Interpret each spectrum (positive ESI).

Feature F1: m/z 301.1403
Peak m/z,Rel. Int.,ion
301.1432,100,C16H22NaO4+ precursor
255.1132,2,
240.2324,1,
175.1483,1,C13H19+
161.1322,2,C12H17+
147.1169,1,C11H15+
133.1009,1,C10H13+
121.1013,1,C9H13+
Call: Ion C16H22NaO4+, likely [M+Na]+ of C16H22O4; structure open. This scan alone may not settle the call. Elutes at 743 s.
Ranked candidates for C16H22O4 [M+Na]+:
- Diisobutyl phthalate, CC(C)COC(=O)c1ccccc1C(=O)OCC(C)C 18%
- Dibutyl terephthalate, CCCCOC(=O)c1ccc(C(=O)OCCCC)cc1 7%
- other 75%

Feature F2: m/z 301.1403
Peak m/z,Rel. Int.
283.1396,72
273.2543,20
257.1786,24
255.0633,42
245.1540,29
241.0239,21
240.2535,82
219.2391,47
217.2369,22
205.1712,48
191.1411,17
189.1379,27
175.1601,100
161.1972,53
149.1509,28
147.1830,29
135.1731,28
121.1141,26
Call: Ion formula C16H22NaO4+; adduct and structure open. This scan alone may not settle the call. Elutes at 744 s.

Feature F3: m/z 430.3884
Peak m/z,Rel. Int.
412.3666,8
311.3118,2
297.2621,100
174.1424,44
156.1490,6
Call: Ion formula C25H52NO4+; adduct and structure open. This scan alone may not settle the call. Much of the strong signal is not assigned to this ion. Elutes at 747 s.

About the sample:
MS platform: LTQ Velos ETD
Sample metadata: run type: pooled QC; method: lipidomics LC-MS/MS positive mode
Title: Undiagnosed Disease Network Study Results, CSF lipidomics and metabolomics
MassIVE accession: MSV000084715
